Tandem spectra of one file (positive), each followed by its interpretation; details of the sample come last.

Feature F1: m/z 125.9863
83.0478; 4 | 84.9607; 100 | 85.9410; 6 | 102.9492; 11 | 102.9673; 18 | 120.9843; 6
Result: Probably not a sample metabolite as such: calcium adduct ion, CaC3H4NO2+. It comes off at 2.2 min.

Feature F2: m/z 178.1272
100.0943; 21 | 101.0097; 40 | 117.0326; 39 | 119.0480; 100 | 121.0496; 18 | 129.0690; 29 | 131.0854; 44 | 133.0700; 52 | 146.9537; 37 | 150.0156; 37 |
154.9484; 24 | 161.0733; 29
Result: Mass differences fit C2H7N to 133.0700. It comes off at 3.0 min.

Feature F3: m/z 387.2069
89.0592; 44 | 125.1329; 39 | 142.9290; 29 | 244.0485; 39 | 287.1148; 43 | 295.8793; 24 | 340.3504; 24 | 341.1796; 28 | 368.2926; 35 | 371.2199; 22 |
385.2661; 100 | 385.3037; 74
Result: By mass alone: 125.1329 C9H17+, 89.0592 C4H9O2+. It comes off at 8.8 min.

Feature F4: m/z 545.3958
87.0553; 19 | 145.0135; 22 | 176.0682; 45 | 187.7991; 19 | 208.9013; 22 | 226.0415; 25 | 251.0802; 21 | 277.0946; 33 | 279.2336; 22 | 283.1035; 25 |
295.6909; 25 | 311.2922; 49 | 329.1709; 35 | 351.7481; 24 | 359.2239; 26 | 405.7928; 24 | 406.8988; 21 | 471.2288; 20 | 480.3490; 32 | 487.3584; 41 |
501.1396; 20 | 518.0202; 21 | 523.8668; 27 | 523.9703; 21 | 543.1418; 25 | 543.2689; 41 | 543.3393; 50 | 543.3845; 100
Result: By mass alone: 145.0135 C5H5O5+, 87.0553 C3H7N2O+. It comes off at 9.9 min.

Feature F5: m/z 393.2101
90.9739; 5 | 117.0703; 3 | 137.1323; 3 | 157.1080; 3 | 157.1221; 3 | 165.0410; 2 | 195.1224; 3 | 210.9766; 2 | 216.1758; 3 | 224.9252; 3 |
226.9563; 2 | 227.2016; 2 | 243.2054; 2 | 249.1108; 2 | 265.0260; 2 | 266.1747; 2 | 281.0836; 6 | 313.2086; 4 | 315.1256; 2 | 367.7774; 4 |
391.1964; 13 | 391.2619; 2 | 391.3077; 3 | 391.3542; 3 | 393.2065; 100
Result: By mass alone: 137.1323 C10H17+, 117.0703 C9H9+. It comes off at 10.4 min.

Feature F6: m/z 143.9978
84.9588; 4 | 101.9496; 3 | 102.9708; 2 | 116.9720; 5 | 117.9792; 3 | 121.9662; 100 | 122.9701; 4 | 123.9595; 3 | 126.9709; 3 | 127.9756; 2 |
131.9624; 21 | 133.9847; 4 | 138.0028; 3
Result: Likely inorganic or metal-containing ion. It comes off at 10.4 min.

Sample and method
Acquired on: maXis
Study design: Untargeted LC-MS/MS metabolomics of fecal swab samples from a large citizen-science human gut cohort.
Run type: blank
Project: AmericanGut3K dataset
